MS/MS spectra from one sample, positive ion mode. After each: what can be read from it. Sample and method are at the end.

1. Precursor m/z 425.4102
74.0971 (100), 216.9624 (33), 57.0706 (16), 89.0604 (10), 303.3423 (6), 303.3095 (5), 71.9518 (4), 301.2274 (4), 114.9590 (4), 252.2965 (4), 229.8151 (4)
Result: No confident formula. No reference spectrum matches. It comes off at 10.8 min.

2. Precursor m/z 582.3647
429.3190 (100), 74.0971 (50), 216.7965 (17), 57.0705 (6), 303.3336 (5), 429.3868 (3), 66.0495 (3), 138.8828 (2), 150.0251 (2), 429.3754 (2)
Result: No confident formula. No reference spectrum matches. It comes off at 11.1 min.

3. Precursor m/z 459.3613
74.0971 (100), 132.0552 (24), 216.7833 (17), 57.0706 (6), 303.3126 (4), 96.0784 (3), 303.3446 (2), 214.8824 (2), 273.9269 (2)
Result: Tentative formulas, best first: C25H51N2O3S+ (42% of fragment height). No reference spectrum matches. It comes off at 11.2 min.

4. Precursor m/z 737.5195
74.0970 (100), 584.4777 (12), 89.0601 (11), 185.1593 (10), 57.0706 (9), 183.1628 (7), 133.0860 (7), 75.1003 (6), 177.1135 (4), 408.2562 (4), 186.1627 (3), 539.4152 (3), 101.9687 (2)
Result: No confident formula. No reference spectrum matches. It comes off at 11.2 min.

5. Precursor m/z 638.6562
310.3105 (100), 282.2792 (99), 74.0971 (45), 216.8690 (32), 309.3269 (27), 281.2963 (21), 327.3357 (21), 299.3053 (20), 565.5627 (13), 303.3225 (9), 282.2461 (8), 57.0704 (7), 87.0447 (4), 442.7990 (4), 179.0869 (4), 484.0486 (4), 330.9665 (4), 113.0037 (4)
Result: No confident formula. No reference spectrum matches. It comes off at 11.3 min.

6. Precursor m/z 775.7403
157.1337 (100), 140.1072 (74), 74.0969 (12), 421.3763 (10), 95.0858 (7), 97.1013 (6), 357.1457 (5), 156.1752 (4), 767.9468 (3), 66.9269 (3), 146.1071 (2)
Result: No confident formula. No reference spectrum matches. It comes off at 11.6 min.

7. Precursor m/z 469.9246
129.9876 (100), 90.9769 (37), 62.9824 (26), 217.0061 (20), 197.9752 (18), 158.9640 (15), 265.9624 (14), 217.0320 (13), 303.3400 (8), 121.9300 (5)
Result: Likely inorganic or metal-containing ion. (p = 0.80). It comes off at 11.8 min.

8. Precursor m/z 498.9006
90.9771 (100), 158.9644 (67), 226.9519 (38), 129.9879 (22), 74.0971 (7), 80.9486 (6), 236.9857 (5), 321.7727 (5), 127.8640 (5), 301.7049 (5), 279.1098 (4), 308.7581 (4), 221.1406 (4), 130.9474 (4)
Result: Reads as salt cluster ion (C7H3O10F6Na6+). (p = 0.96). It comes off at 11.8 min.

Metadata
Mass spectrometer: Q Exactive HF
Study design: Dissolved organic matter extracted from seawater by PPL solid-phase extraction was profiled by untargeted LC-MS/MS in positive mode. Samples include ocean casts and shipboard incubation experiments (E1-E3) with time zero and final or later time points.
This injection: method: LC-MS/MS positive mode, Q Exactive HF; run type: blank
Study: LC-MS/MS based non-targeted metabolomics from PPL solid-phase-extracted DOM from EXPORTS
